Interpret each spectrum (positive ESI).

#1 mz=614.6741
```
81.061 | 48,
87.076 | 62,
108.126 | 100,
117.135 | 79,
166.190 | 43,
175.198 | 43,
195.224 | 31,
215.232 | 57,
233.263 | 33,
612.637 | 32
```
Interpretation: Formula: undetermined. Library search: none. Elutes at 9.5 min.

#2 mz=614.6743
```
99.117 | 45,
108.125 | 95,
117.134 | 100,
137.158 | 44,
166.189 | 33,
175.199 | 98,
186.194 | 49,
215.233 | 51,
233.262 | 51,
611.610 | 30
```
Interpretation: Low-mass fragments fit 99.117 C7H15+. Formula: undetermined. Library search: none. Elutes at 9.6 min.

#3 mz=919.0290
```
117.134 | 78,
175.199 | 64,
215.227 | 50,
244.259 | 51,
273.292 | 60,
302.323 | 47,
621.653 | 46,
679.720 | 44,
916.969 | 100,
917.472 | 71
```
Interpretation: Formula: undetermined. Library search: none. Elutes at 9.6 min.

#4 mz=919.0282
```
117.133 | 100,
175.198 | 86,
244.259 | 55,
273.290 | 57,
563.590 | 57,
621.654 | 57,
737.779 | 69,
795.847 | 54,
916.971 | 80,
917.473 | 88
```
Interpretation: Formula: undetermined. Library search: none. Elutes at 9.6 min.

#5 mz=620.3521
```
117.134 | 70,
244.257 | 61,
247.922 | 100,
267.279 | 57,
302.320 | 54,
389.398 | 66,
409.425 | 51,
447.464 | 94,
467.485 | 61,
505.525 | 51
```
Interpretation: Formula: undetermined. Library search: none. Elutes at 9.6 min.

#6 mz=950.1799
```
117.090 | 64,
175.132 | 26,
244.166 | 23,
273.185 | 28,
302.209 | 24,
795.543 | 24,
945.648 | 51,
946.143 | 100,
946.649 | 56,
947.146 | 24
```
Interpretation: Formula: undetermined. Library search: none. Elutes at 9.7 min.

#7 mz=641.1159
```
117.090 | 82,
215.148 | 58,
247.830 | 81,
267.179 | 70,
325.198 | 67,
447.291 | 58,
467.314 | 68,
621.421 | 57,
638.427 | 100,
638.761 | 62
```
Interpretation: Tentative composition C30H25O16+. This scan alone may not settle the call. Some main peaks are unassigned, so the spectrum may be mixed. Elutes at 9.8 min.

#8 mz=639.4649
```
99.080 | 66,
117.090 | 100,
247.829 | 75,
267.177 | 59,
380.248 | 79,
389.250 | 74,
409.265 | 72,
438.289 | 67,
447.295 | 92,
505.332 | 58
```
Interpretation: Formula: undetermined. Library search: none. Elutes at 9.8 min.

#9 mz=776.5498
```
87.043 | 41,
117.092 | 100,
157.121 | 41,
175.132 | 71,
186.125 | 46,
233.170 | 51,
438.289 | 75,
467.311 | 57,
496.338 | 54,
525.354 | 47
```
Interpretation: Low-mass fragments fit 117.092 C6H13O2+. Formula: undetermined. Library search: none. Elutes at 9.8 min.

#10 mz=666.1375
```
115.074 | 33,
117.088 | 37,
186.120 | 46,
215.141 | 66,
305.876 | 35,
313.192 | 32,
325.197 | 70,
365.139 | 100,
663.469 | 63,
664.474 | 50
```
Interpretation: Likely inorganic or metal-containing ion. This scan alone may not settle the call. Estimated probability 0.70. Elutes at 9.9 min.

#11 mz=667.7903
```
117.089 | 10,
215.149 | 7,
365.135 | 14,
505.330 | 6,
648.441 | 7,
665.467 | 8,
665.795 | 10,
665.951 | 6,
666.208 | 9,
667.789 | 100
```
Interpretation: Likely inorganic or metal-containing ion. This scan alone may not settle the call. Estimated probability 0.78. Elutes at 9.9 min.

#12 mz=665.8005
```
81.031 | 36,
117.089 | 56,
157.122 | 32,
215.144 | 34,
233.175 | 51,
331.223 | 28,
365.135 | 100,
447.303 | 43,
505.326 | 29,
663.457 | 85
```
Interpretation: Likely inorganic or metal-containing ion. This scan alone may not settle the call. Estimated probability 0.67. Elutes at 9.9 min.

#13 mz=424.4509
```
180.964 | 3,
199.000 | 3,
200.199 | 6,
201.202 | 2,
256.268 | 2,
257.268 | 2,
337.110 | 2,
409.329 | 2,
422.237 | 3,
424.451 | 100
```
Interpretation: Tentative composition C28H58NO+. This scan alone may not settle the call. Elutes at 9.9 min.

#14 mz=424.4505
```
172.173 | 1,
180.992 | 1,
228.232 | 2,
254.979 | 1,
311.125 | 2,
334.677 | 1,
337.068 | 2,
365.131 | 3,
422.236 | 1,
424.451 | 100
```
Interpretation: Tentative composition C28H58NO+. This scan alone may not settle the call. Elutes at 10.0 min.

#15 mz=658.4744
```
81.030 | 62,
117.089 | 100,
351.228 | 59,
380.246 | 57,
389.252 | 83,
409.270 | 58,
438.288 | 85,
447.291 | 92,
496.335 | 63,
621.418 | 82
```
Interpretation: Formula: undetermined. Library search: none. Elutes at 10.0 min.

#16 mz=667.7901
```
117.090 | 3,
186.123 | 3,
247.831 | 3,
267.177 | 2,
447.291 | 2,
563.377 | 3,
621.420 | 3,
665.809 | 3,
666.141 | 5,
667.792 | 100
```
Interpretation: Likely inorganic or metal-containing ion. This scan alone may not settle the call. Estimated probability 0.78. Elutes at 10.0 min.

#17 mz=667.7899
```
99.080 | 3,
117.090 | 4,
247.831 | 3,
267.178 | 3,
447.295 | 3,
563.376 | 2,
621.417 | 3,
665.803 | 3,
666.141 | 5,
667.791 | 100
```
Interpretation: Likely inorganic or metal-containing ion. This scan alone may not settle the call. Estimated probability 0.78. Elutes at 10.0 min.

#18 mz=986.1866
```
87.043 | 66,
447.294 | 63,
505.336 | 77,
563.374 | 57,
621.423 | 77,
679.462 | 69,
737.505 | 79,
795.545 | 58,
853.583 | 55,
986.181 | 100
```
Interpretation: Formula: undetermined. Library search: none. Elutes at 10.0 min.

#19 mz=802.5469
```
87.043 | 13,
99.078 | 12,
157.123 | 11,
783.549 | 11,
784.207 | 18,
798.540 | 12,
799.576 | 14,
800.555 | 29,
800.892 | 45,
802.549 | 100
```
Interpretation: Low-mass fragments fit 157.123 C9H17O2+, 87.043 C4H7O2+. Formula: undetermined. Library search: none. Elutes at 10.1 min.

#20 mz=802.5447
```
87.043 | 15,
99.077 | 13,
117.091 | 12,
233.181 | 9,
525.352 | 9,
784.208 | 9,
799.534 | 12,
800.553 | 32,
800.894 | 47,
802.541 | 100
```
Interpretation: Low-mass fragments fit 117.091 C6H13O2+, 87.043 C4H7O2+. Formula: undetermined. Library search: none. Elutes at 10.2 min.

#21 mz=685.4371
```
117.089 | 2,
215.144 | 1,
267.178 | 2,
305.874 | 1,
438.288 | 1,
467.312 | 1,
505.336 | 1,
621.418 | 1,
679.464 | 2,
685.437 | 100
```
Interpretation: Tentative composition C42H63NaO4P+. Another ion of the same compound would help confirm this. Elutes at 10.3 min.

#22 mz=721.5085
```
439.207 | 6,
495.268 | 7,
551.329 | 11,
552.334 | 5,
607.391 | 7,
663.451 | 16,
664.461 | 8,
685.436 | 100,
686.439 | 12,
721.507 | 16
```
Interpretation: Tentative composition C44H70N2O4P+. Another ion of the same compound would help confirm this. Some main peaks are unassigned, so the spectrum may be mixed. Elutes at 10.3 min.

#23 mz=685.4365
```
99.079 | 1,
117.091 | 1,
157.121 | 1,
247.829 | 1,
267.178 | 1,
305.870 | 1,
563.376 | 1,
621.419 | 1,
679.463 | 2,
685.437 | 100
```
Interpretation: Tentative composition C42H63NaO4P+. Another ion of the same compound would help confirm this. Elutes at 10.3 min.

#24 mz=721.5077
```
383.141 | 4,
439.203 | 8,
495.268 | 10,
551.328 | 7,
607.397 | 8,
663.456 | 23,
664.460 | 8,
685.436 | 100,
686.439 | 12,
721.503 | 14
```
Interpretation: Tentative composition C44H70N2O4P+. Another ion of the same compound would help confirm this. Some main peaks are unassigned, so the spectrum may be mixed. Elutes at 10.3 min.

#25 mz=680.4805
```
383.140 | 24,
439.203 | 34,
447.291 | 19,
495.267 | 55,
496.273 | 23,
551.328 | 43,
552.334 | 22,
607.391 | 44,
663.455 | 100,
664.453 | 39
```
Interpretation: Likely Tris(2,4-di-tert-butylphenyl)phosphate, CC(C)(C)c1ccc(OP(=O)(Oc2ccc(C(C)(C)C)cc2C(C)(C)C)Oc2ccc(C(C)(C)C)cc2C(C)(C)C)c(C(C)(C)C)c1 (C42H63O4P, [M+NH4]+). Estimated probability 0.80. Elutes at 10.3 min.
Possible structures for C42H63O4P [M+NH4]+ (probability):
Tris(2,4-di-tert-butylphenyl)phosphate, CC(C)(C)c1ccc(OP(=O)(Oc2ccc(C(C)(C)C)cc2C(C)(C)C)Oc2ccc(C(C)(C)C)cc2C(C)(C)C)c(C(C)(C)C)c1, p=0.80
something else, p=0.20
Fragment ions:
383.140: C22H24O4P+
439.203: C26H32O4P+
495.267: C30H40O4P+
551.328: C34H48O4P+
552.334: C34H49O4P+•
607.391: C38H56O4P+ loss of C4H11N
663.455: C42H64O4P+ loss of NH3

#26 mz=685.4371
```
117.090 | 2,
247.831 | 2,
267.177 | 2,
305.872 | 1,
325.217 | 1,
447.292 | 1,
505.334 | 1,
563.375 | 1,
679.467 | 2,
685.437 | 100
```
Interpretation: Tentative composition C42H63NaO4P+. Another ion of the same compound would help confirm this. Elutes at 10.3 min.

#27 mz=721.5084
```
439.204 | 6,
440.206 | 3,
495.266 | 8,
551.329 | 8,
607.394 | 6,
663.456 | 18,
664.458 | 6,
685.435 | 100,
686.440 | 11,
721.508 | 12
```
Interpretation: Tentative composition C44H70N2O4P+. Another ion of the same compound would help confirm this. Some main peaks are unassigned, so the spectrum may be mixed. Elutes at 10.3 min.

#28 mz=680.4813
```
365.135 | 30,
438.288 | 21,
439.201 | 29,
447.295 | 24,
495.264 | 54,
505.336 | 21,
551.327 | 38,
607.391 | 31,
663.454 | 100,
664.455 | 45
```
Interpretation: Likely Tris(2,4-di-tert-butylphenyl)phosphate, CC(C)(C)c1ccc(OP(=O)(Oc2ccc(C(C)(C)C)cc2C(C)(C)C)Oc2ccc(C(C)(C)C)cc2C(C)(C)C)c(C(C)(C)C)c1 (C42H63O4P, [M+NH4]+). This scan alone may not settle the call. Estimated probability 0.74. Elutes at 10.3 min.
Possible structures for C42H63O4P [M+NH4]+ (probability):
Tris(2,4-di-tert-butylphenyl)phosphate, CC(C)(C)c1ccc(OP(=O)(Oc2ccc(C(C)(C)C)cc2C(C)(C)C)Oc2ccc(C(C)(C)C)cc2C(C)(C)C)c(C(C)(C)C)c1, p=0.74
something else, p=0.26
Fragment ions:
438.288: C25H43O4P+•
439.201: C26H32O4P+
495.264: C30H40O4P+
551.327: C34H48O4P+
607.391: C38H56O4P+ loss of C4H11N
663.454: C42H64O4P+ loss of NH3

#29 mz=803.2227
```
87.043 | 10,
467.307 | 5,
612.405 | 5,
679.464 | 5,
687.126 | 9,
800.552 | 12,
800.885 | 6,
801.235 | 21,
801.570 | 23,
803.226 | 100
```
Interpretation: Low-mass fragments fit 87.043 C4H7O2+. Formula: undetermined. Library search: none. Elutes at 10.3 min.

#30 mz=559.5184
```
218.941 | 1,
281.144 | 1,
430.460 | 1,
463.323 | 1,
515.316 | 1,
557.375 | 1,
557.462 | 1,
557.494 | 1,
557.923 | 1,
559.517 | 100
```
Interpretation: Ion formula C34H68N2NaO2+; adduct and structure open. Another ion of the same compound would help confirm this. Elutes at 10.4 min.

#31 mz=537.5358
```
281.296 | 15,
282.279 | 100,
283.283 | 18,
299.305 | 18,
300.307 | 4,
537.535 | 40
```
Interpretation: [M+H]+ of C34H68N2O2; a weak lead is N-[2-(hexadecanoylamino)ethyl]hexadecanamide, CCCCCCCCCCCCCCCC(=O)NCCNC(=O)CCCCCCCCCCCCCCC or something close to it. Estimated probability 0.68. Elutes at 10.4 min.
Possible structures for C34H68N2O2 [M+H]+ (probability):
N-[2-(hexadecanoylamino)ethyl]hexadecanamide, CCCCCCCCCCCCCCCC(=O)NCCNC(=O)CCCCCCCCCCCCCCC, p=0.68
something else, p=0.32
Fragment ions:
281.296: C18H37N2+
282.279: C18H36NO+
299.305: C18H39N2O+
537.535: precursor

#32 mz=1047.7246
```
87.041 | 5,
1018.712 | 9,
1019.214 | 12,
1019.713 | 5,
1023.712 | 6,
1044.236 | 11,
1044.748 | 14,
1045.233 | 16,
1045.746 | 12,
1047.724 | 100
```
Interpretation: Formula: undetermined. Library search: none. Elutes at 10.4 min.

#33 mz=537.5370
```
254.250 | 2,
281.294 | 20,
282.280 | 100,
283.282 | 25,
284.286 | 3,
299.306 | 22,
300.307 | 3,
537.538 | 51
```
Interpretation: [M+H]+ of C34H68N2O2; a weak lead is N-[2-(hexadecanoylamino)ethyl]hexadecanamide, CCCCCCCCCCCCCCCC(=O)NCCNC(=O)CCCCCCCCCCCCCCC or something close to it. Estimated probability 0.68. Elutes at 10.5 min.
Possible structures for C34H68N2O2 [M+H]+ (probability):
N-[2-(hexadecanoylamino)ethyl]hexadecanamide, CCCCCCCCCCCCCCCC(=O)NCCNC(=O)CCCCCCCCCCCCCCC, p=0.68
something else, p=0.32
Fragment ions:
281.294: C18H37N2+
282.280: C18H36NO+
299.306: C18H39N2O+
537.538: precursor

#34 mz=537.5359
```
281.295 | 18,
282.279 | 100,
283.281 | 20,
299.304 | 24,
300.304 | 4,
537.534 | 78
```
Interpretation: [M+H]+ of C34H68N2O2; a weak lead is N-[2-(hexadecanoylamino)ethyl]hexadecanamide, CCCCCCCCCCCCCCCC(=O)NCCNC(=O)CCCCCCCCCCCCCCC or something close to it. Estimated probability 0.68. Elutes at 10.5 min.
Possible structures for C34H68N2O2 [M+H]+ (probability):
N-[2-(hexadecanoylamino)ethyl]hexadecanamide, CCCCCCCCCCCCCCCC(=O)NCCNC(=O)CCCCCCCCCCCCCCC, p=0.68
something else, p=0.32
Fragment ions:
281.295: C18H37N2+
282.279: C18H36NO+
299.304: C18H39N2O+
537.534: precursor

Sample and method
Species: Homo sapiens
Instrument: maXis
Material: feces
Study: Danone fermentation study
